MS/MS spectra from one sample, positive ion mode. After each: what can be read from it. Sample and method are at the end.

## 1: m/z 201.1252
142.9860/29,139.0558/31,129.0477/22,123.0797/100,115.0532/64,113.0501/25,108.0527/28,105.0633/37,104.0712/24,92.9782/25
By mass alone: 115.0532 C9H7+, 104.0712 C4H10NO2+. Eluted at 5.1 min.

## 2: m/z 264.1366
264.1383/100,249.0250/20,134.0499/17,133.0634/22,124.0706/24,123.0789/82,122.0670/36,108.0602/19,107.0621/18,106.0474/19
Candidate ion formulas, none certain: C13H18N3O3+ (58% of fragment height). Eluted at 5.1 min.

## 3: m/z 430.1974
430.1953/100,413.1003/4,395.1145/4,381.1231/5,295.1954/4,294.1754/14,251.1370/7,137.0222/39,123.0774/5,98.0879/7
Candidate ion formulas, none certain: C22H28N3O6+ (54% of fragment height). Eluted at 6.1 min.

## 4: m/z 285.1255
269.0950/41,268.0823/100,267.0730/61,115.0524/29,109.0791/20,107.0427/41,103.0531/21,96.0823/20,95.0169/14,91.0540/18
By mass alone: 103.0531 C8H7+, 91.0540 C7H7+. Often a marker: 91.0540 (benzyl or tropylium); isomers are possible. Eluted at 5.7 min.

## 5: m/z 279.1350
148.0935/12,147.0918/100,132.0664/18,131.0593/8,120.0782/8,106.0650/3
[M+H]+ of C14H18N2O4, probably alpha-ribazole, Cc1cc2ncn(C3OC(CO)C(O)C3O)c2cc1C. Eluted at 5.5 min.
Ranked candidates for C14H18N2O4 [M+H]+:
  81% alpha-ribazole, Cc1cc2ncn(C3OC(CO)C(O)C3O)c2cc1C
  19% something else
Peak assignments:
  131.0593: C8H7N2+
  147.0918: C9H11N2+ (*n1cnc2cc(C)c(C)cc21)

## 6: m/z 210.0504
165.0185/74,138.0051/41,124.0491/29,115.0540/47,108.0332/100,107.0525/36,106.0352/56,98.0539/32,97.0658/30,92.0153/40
Mass differences fit C3H2O3 to 124.0491. By mass alone: 115.0540 C9H7+. Eluted at 5.3 min.

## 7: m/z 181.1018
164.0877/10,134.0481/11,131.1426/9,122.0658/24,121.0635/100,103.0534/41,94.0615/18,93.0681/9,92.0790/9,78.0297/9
Mass differences fit C6H6 to 103.0534. By mass alone: 103.0534 C8H7+. Eluted at 5.1 min.

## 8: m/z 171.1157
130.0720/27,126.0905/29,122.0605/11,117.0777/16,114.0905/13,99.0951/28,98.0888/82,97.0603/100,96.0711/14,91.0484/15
Not annotated. Eluted at 5.1 min.

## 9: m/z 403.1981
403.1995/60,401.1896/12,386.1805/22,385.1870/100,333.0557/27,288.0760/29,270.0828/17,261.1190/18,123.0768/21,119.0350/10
Candidate ion formulas, none certain: C23H26F3N2O+ (58% of fragment height). If right, neutral C23H25F3N2O, [M+H]+. Eluted at 5.7 min.

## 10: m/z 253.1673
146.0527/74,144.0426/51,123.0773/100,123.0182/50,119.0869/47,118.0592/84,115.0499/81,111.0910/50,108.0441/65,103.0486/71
By mass alone: 111.0910 C6H11N2+. Eluted at 5.2 min.

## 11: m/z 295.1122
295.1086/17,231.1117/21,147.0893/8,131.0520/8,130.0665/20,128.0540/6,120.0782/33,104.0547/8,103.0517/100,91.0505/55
Tentative composition C14H19N2O3S+. Eluted at 5.9 min.

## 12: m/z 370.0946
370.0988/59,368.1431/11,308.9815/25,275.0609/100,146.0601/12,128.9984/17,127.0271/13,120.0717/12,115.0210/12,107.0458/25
No confident match or formula. Eluted at 5.9 min.

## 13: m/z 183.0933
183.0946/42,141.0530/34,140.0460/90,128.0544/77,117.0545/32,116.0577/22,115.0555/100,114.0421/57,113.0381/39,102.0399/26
Unknown. Eluted at 6.1 min.

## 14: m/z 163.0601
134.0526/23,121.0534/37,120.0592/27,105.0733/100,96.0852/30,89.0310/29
Tentative composition C6H11O5+. Much of the strong signal is not assigned to this ion. Eluted at 5.6 min.

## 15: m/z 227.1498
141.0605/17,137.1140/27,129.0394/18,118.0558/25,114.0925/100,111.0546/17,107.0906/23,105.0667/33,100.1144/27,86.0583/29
By mass alone: 111.0546 C5H7N2O+. Eluted at 5.6 min.

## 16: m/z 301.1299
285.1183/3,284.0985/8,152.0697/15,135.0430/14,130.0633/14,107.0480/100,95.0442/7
Candidate ion formulas, none certain: C15H17N4O3+ (72% of fragment height). If right, neutral C15H16N4O3, [M+H]+. If C15H17N4O3+: fragment formulas: 152.0697 C8H10NO2+, 135.0430 C8H7O2+, 107.0480 C7H7O+. Eluted at 5.9 min.

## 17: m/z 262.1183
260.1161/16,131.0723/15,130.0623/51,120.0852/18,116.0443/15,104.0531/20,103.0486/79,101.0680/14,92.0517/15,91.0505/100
By mass alone: 103.0486 C3H7N2O2+. Candidate ion formulas, none certain: C13H16N3O3+ (46% of fragment height). Eluted at 5.2 min.

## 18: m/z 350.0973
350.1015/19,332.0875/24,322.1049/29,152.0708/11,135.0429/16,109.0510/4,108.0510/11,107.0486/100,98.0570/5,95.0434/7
By mass alone: 152.0708 C8H10NO2+. Candidate ion formulas, none certain: C12H22ClNNaO7+ (56% of fragment height); C15H16N3O7+ (51% of fragment height). Eluted at 6.1 min.

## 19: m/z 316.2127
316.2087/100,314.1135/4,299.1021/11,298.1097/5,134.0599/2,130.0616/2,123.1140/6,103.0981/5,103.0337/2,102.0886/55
Tentative composition C16H30NO5+. This spectrum alone may not be enough to confirm it. Eluted at 5.7 min.

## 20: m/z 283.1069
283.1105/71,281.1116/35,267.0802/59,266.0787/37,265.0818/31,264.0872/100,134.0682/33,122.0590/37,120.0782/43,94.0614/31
Mass differences fit NH3 to 266.0787. Eluted at 5.5 min.

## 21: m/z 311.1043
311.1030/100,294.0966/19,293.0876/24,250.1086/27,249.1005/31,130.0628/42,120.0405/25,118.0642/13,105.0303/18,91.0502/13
By mass alone: 118.0642 C8H8N+. Candidate ion formulas, none certain: C17H15N2O4+ (64% of fragment height). Eluted at 6.0 min.

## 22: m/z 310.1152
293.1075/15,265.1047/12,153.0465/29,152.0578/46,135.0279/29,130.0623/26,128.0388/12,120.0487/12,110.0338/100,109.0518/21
Ion C12H16N5O5+, likely [M+H]+ of C12H15N5O5; structure open. Eluted at 5.4 min.
Ranked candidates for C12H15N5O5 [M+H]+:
  4% CC(=O)Nc1nc2c(ncn2COCCOC(C)=O)c(=O)[nH]1
  4% CC1OC2C(n3cnc4c(=O)[nH]c(N)nc43)OC1(CO)C2O
  4% CC(=O)Nc1nc2c(ncn2C2CC(O)C(CO)O2)c(=O)[nH]1
  88% something else
Peak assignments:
  109.0518: C6H7NO+•
  110.0338: C4H4N3O+
  135.0279: C4H7O5+
  152.0578: C7H8N2O2+•

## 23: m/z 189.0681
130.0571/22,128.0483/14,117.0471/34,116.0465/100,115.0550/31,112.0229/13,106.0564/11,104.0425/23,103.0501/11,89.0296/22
Not annotated. Eluted at 5.9 min.

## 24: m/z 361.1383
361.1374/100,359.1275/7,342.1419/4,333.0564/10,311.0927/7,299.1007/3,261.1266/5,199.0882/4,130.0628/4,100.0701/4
Unassigned. Eluted at 5.8 min.

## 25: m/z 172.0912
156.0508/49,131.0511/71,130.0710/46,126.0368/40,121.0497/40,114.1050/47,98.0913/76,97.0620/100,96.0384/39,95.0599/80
By mass alone: 95.0599 C5H7N2+. Eluted at 5.3 min.

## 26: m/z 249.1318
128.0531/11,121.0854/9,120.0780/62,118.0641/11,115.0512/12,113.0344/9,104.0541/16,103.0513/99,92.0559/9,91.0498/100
By mass alone: 121.0854 C5H13O3+, 118.0641 C8H8N+. Eluted at 6.1 min.

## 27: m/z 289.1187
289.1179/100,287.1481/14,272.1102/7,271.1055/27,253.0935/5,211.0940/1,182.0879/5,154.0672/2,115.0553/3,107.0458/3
Ion formula C15H17N2O4+; adduct and structure open. A better scan would help confirm this. Eluted at 5.4 min.

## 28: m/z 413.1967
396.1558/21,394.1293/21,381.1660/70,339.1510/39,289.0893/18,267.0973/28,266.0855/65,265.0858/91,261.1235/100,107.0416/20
Mass differences fit CH4O to 381.1660. Eluted at 5.7 min.

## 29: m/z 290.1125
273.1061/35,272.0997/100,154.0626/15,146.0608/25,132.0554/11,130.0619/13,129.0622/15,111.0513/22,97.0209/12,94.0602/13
Tentative composition C12H17N3NaO4+. Eluted at 5.0 min.
Peak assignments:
  111.0513: C3H8N2NaO+
  129.0622: C3H10N2NaO2+
  130.0619: C7H9NNa+
  132.0554: C7H6N3+
  154.0626: C9H9NNa+
  272.0997: C12H15N3NaO3+
  273.1061: C12H16N3NaO3+•

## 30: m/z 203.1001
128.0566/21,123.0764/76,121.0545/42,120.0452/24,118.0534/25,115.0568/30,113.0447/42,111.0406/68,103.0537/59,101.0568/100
Unassigned. Eluted at 5.0 min.

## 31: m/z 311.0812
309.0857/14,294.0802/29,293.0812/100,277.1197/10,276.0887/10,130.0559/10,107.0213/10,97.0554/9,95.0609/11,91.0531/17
By mass alone: 95.0609 C5H7N2+, 91.0531 C7H7+. Often a marker: 91.0531 (benzyl or tropylium); isomers are possible. Eluted at 5.6 min.

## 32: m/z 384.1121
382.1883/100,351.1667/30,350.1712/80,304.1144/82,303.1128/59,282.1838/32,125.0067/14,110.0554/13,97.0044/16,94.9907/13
No confident match or formula. Eluted at 5.6 min.

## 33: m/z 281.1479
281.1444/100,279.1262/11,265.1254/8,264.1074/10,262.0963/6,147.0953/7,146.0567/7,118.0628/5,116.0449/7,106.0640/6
By mass alone: 106.0640 C7H8N+. Eluted at 5.0 min.

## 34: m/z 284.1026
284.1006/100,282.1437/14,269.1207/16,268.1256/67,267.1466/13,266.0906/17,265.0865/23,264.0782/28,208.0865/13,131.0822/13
Mass differences fit H2O to 266.0906. Eluted at 5.9 min.

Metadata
Species: Paracoccus homiensis
Acquired on: micrOTOF-Q II
Extract: ethyl acetate
Method: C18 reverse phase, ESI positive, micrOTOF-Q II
Material: bacterial culture extract
Insecticidal activity class: C
Medium: A1 liquid medium
Study: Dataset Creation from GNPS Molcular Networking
